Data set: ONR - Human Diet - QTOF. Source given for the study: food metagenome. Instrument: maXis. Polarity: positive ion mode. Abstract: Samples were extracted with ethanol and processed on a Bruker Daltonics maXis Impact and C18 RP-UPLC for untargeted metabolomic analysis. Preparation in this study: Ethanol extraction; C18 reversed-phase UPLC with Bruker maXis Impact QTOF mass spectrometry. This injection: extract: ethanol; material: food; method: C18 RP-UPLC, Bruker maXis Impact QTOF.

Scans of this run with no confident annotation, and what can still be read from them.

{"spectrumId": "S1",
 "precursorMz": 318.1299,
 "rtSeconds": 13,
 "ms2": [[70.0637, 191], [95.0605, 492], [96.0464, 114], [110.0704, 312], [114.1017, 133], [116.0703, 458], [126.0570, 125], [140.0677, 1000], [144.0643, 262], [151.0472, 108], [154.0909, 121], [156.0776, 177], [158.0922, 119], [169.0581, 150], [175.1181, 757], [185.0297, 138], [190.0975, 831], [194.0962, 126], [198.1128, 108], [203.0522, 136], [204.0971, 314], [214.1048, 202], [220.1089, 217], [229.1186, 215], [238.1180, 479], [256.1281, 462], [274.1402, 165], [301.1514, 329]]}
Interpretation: Mass differences fit CO2 to 274.1402, C6H10O5 to 156.0776. Small ions: 158.0922 C6H12N3O2+, 116.0703 C5H10NO2+, 95.0605 C5H7N2+.

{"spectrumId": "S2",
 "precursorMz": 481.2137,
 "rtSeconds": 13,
 "ms2": [[150.0924, 53], [180.1012, 104, "C10H14NO2+"], [186.0862, 57], [191.0393, 42], [198.1124, 109, "C10H16NO3+"], [204.0996, 213], [216.1230, 70, "C10H18NO4+"], [238.1198, 229, "C13H18O4+•"], [240.1350, 66, "C11H18N3O3+"], [242.1024, 83, "C11H16NO5+"], [256.1293, 535, "C11H18N3O4+"], [257.1320, 81], [258.1445, 111, "C11H20N3O4+"], [260.1129, 110, "C11H18NO6+"], [274.1396, 91, "C11H20N3O5+"], [276.1084, 115, "C11H18NO7+"], [284.1249, 50, "C12H18N3O5+ (loss of C6H15NO6)"], [301.1511, 93, "C12H21N4O5+ (loss of C6H12O6)"], [302.1354, 73, "C12H20N3O6+ (loss of C6H13NO5)"], [319.1611, 205, "C12H23N4O6+ (loss of C6H10O5)"], [320.1652, 48], [353.1806, 39], [383.1948, 82], [401.2023, 71], [445.1931, 86, "C18H29N4O9+ (loss of 2 H2O)"], [463.2039, 440, "C18H31N4O10+ (loss of H2O)"], [464.2081, 115], [481.2132, 1000, "precursor"]]}
Interpretation: Ion C18H33N4O11+, likely [M+H]+ of C18H32N4O11; structure open. Confidence 0.90.

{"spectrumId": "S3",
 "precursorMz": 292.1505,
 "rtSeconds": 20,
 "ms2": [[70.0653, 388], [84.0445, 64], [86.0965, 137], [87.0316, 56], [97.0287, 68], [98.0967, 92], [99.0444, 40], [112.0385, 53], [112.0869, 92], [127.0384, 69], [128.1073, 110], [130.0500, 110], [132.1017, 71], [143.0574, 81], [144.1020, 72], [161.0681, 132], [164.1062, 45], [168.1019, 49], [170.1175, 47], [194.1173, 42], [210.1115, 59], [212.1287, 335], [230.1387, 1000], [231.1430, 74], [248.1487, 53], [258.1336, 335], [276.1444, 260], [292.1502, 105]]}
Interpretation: Small ions: 144.1020 C7H14NO2+, 132.1017 C6H14NO2+, 130.0500 C5H8NO3+, 128.1073 C7H14NO+, 112.0869 C5H10N3+, 98.0967 C6H12N+, 97.0287 C5H5O2+, 86.0965 C5H12N+, 84.0445 C4H6NO+, 70.0653 C4H8N+. Often a marker: 70.0653 (proline immonium); isomers are possible.

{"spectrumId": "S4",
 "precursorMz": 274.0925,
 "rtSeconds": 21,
 "ms2": [[70.0653, 83, "C4H8N+"], [84.0438, 146, "C4H6NO+ (loss of C7H10O6)"], [86.0964, 167, "C5H12N+ (loss of C6H4O7)"], [87.0316, 107], [97.0286, 390, "C5H5O2+ (loss of C6H11NO5)"], [98.0964, 178, "C6H12N+ (loss of C5H4O7)"], [109.0284, 123, "C6H5O2+ (loss of C5H11NO5)"], [112.0395, 89, "C5H6NO2+ (loss of C6H10O5)"], [114.0536, 172], [116.1062, 82], [126.0549, 63, "C6H8NO2+ (loss of C5H8O5)"], [127.0391, 124, "C6H7O3+ (loss of C5H9NO4)"], [128.1062, 175, "C7H14NO+ (loss of C4H2O6)"], [130.0500, 383, "C5H8NO3+ (loss of C6H8O4)"], [142.0494, 101, "C6H8NO3+ (loss of C5H8O4)"], [143.0576, 83], [144.0645, 70], [154.0493, 133, "C7H8NO3+ (loss of C4H8O4)"], [161.0680, 161], [164.0711, 207, "C9H10NO2+ (loss of C2H6O5)"], [168.1025, 67, "C9H14NO2+ (loss of C2H2O5)"], [170.1185, 79], [192.0664, 231, "C10H10NO3+ (loss of CH6O4)"], [212.1281, 422], [230.1379, 1000], [238.0694, 78], [256.1287, 390], [258.1330, 228]]}
Interpretation: Composition C11H16NO7+; not identified further. A better scan would help confirm this. Confidence 0.96.
Chance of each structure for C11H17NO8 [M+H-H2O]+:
  O=C(O)C1CCC(=O)N1CC1(O)OCC(O)C(O)C1O: 7%
  N-Fructosyl pyroglutamate, O=C(O)C1CCC(=O)N1CC1(O)OC(CO)C(O)C1O: 7%
  not listed: 86%

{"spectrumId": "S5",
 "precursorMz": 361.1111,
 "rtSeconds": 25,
 "ms2": [[185.0407, 46], [199.0574, 33], [203.0520, 52, "C6H12NaO6+ (loss of C7H10O4)"], [239.0524, 34], [241.0687, 58, "C9H14NaO6+ (loss of C4H8O4)"], [253.0683, 55, "C10H14NaO6+ (loss of C3H8O4)"], [271.0807, 26], [329.0846, 1000, "C12H18NaO9+ (loss of CH4O)"], [330.0871, 114], [331.0934, 25], [343.0990, 256, "C13H20NaO9+ (loss of H2O)"], [344.1021, 49], [361.1103, 695, "precursor"]]}
Interpretation: Ion C13H22NaO10+, likely [M+Na]+ of C13H22O10; structure open. Confidence 0.88.

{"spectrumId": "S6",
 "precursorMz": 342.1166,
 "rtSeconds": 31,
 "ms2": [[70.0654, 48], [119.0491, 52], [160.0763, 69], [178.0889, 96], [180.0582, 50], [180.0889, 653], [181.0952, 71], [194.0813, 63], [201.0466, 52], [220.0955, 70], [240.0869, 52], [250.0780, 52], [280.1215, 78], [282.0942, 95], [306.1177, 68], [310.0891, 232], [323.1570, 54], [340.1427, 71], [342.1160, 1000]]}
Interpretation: Mass differences fit CH4O to 310.0891, C2H4O2 to 282.0942. Small ions: 70.0654 C4H8N+.

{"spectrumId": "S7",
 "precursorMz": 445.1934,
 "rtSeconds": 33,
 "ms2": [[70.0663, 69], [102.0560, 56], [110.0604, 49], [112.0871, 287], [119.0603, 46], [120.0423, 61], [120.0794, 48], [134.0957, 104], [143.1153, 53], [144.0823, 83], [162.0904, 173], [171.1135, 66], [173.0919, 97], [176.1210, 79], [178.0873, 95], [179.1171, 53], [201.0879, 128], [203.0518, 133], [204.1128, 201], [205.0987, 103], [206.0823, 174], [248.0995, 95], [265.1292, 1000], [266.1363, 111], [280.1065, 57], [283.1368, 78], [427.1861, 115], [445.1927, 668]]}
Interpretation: Mass differences fit C6H12O6 to 265.1292. Small ions: 173.0919 C7H13N2O3+, 134.0957 C9H12N+, 112.0871 C5H10N3+.

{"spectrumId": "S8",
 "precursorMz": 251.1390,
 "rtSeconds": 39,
 "ms2": [[72.0811, 81, "C4H10N+ from *CCCCN"], [84.9617, 26], [89.0375, 33], [98.9753, 27], [109.0284, 25], [117.0339, 83, "C8H5O+ (loss of C5H14N2O2)"], [118.0361, 27], [125.0263, 34], [135.0442, 306, "C8H7O2+ from *C=Cc1ccc(O)c(O)c1"], [136.0464, 53], [145.0284, 224], [161.0110, 24], [163.0388, 1000, "C9H7O3+ caffeoyl acylium"], [164.0419, 124], [176.0897, 25], [188.0691, 23], [234.1131, 24], [240.0554, 26]]}
Interpretation: [M+H]+ of C13H18N2O3, probably Caffeoyl putrescin, NCCCCNC(=O)C=Cc1ccc(O)c(O)c1. Confidence 0.87.
Chance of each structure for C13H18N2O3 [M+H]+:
  Caffeoyl putrescin, NCCCCNC(=O)C=Cc1ccc(O)c(O)c1: 87%
  not listed: 13%

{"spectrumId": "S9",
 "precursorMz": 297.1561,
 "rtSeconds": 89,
 "ms2": [[117.0558, 69], [118.0641, 58], [120.0805, 73, "C8H10N+ (loss of C5H11N3O4)"], [128.0695, 50], [132.0808, 1000, "C9H10N+ (loss of C4H11N3O4)"], [133.0858, 119], [145.0521, 32], [159.0919, 229, "C10H11N2+ (loss of C3H10N2O4)"], [160.0772, 143], [166.0860, 31], [188.0697, 30], [189.0752, 34], [192.1029, 507], [193.1078, 102], [202.0956, 73], [204.9293, 32], [205.0992, 39], [219.1129, 235, "C12H15N2O2+ (loss of CH6N2O2)"], [220.0966, 36], [230.0887, 41], [234.1215, 83], [262.1259, 31], [279.1458, 105, "C13H19N4O3+ (loss of H2O)"], [280.1546, 36], [297.1550, 47, "precursor"]]}
Interpretation: Tentative composition C13H21N4O4+. Confidence 0.58.
Chance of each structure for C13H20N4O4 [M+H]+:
  COC(=O)C(CCCNC(=N)N)n1c(C=O)ccc1CO (in silico): 15%
  not listed: 85%

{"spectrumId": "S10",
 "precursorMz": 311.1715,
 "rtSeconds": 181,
 "ms2": [[96.0441, 48, "C5H6NO+"], [107.0706, 49, "C4H11O3+"], [117.0561, 50], [132.0809, 1000, "C9H10N+ (loss of C5H13N3O4)"], [133.0830, 133], [142.0878, 69], [156.1030, 53], [159.0919, 243, "C10H11N2+ (loss of C4H12N2O4)"], [170.9963, 48], [174.8991, 53], [177.1016, 130, "C10H13N2O+ (loss of C4H10N2O3)"], [178.0871, 265, "C10H12NO2+ (loss of C4H11N3O2)"], [188.0730, 55], [205.0972, 330, "C11H13N2O2+ (loss of C3H10N2O2)"], [206.1174, 752, "C12H16NO2+ (loss of C2H7N3O2)"], [207.1164, 91], [248.1381, 89], [311.1672, 84]]}
Interpretation: Tentative composition C14H23N4O4+. Another ion of the same compound would help confirm this. Confidence 0.52.

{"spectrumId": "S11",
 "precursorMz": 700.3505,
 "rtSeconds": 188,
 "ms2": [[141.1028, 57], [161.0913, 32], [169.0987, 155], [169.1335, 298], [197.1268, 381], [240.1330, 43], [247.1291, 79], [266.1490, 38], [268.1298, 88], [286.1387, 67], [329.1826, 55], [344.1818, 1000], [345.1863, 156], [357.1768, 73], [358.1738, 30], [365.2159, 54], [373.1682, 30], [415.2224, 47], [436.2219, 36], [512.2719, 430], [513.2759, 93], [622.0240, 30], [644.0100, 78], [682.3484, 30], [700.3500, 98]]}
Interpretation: Small ions: 169.1335 C9H17N2O+, 141.1028 C7H13N2O+. Formula candidates: C37H49F3N5O3S+, score 0.13.

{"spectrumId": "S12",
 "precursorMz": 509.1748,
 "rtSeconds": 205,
 "ms2": [[86.0972, 38, "C5H12N+"], [127.0389, 30, "C6H7O3+"], [213.0681, 38], [310.1195, 30], [347.1217, 147, "C15H20N2NaO6+ (loss of C6H10O5)"], [491.1596, 42], [509.1739, 1000, "precursor"]]}
Interpretation: Ion C21H30N2NaO11+, likely [M+Na]+ of C21H30N2O11; structure open. Another ion of the same compound would help confirm this. Confidence 0.75.

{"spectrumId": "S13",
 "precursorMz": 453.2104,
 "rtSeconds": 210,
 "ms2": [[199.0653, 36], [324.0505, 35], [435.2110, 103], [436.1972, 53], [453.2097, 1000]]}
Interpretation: Tentative composition C21H34NaO9+. A better scan would help confirm this.

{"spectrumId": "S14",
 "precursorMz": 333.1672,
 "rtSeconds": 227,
 "ms2": [[111.0561, 32], [113.0700, 27], [126.0672, 41], [132.0451, 97, "C8H6NO+"], [134.0587, 30], [140.0832, 40], [151.0595, 30], [164.0711, 61, "C9H10NO2+ (loss of C6H11N5O)"], [202.0980, 45, "C11H12N3O+ (loss of C4H9N3O2)"], [203.0824, 25], [217.0974, 24], [230.0927, 93, "C12H12N3O2+ (loss of C3H9N3O)"], [232.1073, 28], [242.0907, 32], [245.0921, 289, "C13H13N2O3+ (loss of C2H8N4)"], [246.0940, 45], [257.1041, 43, "C13H13N4O2+ (loss of C2H8N2O)"], [259.1197, 648, "C13H15N4O2+ (loss of C2H6N2O)"], [260.1222, 80], [284.1140, 298, "C14H14N5O2+ (loss of CH7NO)"], [285.1143, 41], [291.1457, 1000, "C14H19N4O3+ (loss of CH2N2)"], [292.1476, 148], [293.1497, 27], [302.1265, 359], [303.1267, 60], [316.1407, 36], [333.1672, 100, "precursor"]]}
Interpretation: Ion C15H21N6O3+, likely [M+H]+ of C15H20N6O3; structure open. Confidence 0.71.

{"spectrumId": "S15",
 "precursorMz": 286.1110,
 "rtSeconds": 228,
 "ms2": [[91.0540, 352, "C7H7+ (loss of C6H13NO4S)"], [93.0701, 98, "C7H9+ (loss of C6H11NO4S)"], [94.0650, 117, "C6H8N+ (loss of C7H12O4S)"], [95.0488, 136, "C6H7O+ (loss of C7H13NO3S)"], [97.0102, 272, "C5H5S+ (loss of C8H15NO4)"], [97.0657, 148, "C6H9O+ (loss of C7H11NO3S)"], [105.0691, 109, "C8H9+ (loss of C5H11NO4S)"], [111.0265, 331, "C6H7S+ (loss of C7H13NO4)"], [111.0444, 221, "C6H7O2+ (loss of C7H13NO2S)"], [115.0543, 81, "C9H7+ (loss of C4H13NO4S)"], [117.0698, 274, "C9H9+ (loss of C4H11NO4S)"], [119.0857, 467, "C9H11+ (loss of C4H9NO4S)"], [122.0604, 198, "C7H8NO+ (loss of C6H12O3S)"], [123.0261, 264, "C7H7S+ (loss of C6H13NO4)"], [123.0436, 250, "C7H7O2+ (loss of C6H13NO2S)"], [135.0265, 86, "C8H7S+ (loss of C5H13NO4)"], [139.0214, 269, "C7H7OS+ (loss of C6H13NO3)"], [146.0726, 104, "C10H10O+•"], [147.0805, 135, "C10H11O+ (loss of C3H9NO3S)"], [150.0134, 152, "C8H6OS+•"], [151.0208, 449, "C8H7OS+ (loss of C5H13NO3)"], [151.0579, 694, "C9H11S+ (loss of C4H9NO4)"], [152.0273, 141], [163.0217, 88], [164.1066, 195, "C10H14NO+ (loss of C3H6O3S)"], [165.0910, 324, "C10H13O2+ (loss of C3H7NO2S)"], [181.0682, 1000, "C10H13OS+ (loss of C3H7NO3)"], [182.1176, 150, "C10H16NO2+ (loss of C3H4O2S)"]]}
Interpretation: Ion C13H20NO4S+, likely [M+H]+ of C13H19NO4S; structure open. Confidence 0.80.

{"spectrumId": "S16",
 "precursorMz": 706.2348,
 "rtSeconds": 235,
 "ms2": [[82.0662, 17], [84.0810, 378, "C5H10N+"], [85.0838, 27], [126.0918, 13], [144.1011, 174, "C7H14NO2+"], [145.1058, 22], [270.1368, 69], [287.0556, 637, "C15H11O6+"], [288.0592, 125], [288.1440, 109, "C13H22NO6+"], [289.0603, 17], [289.1472, 25], [402.1774, 53, "C18H28NO9+"], [403.1826, 26], [420.1871, 318, "C18H30NO10+"], [421.1877, 62], [574.1901, 27, "C28H32NO12+ (loss of C5H8O4)"], [644.0065, 48], [706.2330, 1000, "precursor"]]}
Interpretation: Ion C33H40NO16+, likely [M+H]+ of C33H39NO16; structure open. Confidence 0.84.

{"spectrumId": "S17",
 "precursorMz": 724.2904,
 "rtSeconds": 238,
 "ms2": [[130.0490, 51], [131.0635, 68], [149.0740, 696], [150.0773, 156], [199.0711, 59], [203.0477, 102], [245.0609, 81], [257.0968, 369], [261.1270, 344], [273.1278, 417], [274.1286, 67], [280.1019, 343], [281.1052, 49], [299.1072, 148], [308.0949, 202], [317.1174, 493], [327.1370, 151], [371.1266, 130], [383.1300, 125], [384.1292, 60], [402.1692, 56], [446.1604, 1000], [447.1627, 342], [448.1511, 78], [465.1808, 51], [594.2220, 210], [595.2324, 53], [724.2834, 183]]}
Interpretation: Formula candidates: C37H46N3O10S+, score 0.13.

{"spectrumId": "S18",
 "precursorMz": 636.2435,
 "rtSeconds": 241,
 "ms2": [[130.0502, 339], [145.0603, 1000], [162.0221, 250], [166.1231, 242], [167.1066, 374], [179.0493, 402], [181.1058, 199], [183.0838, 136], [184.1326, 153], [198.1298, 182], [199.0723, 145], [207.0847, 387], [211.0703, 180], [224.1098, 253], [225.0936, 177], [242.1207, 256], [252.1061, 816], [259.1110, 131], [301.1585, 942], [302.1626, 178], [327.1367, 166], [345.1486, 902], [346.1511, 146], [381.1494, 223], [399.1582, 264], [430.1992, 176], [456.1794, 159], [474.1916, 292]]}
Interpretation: Mass differences fit C6H10O5 to 474.1916, C6H12O6 to 456.1794. Small ions: 166.1231 C10H16NO+, 145.0603 C5H9N2O3+, 130.0502 C5H8NO3+.

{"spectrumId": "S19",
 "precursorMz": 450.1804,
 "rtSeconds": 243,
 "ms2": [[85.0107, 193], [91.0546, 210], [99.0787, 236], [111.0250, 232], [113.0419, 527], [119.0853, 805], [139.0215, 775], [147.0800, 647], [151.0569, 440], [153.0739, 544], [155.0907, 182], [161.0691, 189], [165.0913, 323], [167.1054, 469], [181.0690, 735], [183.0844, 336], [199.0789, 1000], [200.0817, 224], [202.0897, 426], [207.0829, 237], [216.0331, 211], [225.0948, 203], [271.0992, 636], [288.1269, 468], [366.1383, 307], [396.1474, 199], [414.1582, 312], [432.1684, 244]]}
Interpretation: Mass differences fit H2O to 432.1684, 2 H2O to 414.1582, 3 H2O to 396.1474, C6H10O5 to 288.1269. Small ions: 165.0913 C10H13O2+, 119.0853 C9H11+, 91.0546 C7H7+. Often a marker: 91.0546 (benzyl or tropylium); isomers are possible.
